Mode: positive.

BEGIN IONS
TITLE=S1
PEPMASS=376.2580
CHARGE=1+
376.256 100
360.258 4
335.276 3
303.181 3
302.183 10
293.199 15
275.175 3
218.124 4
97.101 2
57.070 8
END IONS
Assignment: By mass alone: 97.101 C7H13+, 57.070 C4H9+. Tentative formulas, best first: C21H34N3O3+ 0.41. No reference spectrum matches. Retention 397 s.

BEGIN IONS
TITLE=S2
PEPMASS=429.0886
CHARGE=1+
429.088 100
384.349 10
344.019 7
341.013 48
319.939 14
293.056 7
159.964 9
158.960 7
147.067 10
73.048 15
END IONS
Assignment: Reads as siloxane background ion. Retention 401 s.

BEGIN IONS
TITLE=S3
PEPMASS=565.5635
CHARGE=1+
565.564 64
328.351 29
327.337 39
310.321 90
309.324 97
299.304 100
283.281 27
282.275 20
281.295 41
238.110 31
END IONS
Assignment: [M+H]+ of C36H72N2O2; a weak lead is N-[2-(hexadecanoylamino)ethyl]octadecanamide, CCCCCCCCCCCCCCCCCC(=O)NCCNC(=O)CCCCCCCCCCCCCCC or something close to it. A better scan would help confirm this. Retention 383 s.
Ranked candidates for C36H72N2O2 [M+H]+: 0.69 N-[2-(hexadecanoylamino)ethyl]octadecanamide, CCCCCCCCCCCCCCCCCC(=O)NCCNC(=O)CCCCCCCCCCCCCCC; 0.31 other
Annotated peaks: 281.295 C18H37N2+; 299.304 C18H39N2O+; 309.324 C20H41N2+; 327.337 C20H43N2O+; 565.564 C36H73N2O2+ precursor

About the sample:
Acquired on: 6545 Quadrupole Time-of-Flight (Agilent)
Preparation in this study: Fungi grown on solid agar plates, extracted with EtOAc, analysed by LC-MS on an Agilent 6545 Q-TOF in positive mode.
Run type: medium control
Project: CMB-F115 Scopulariopsis Lipodepsipeptides
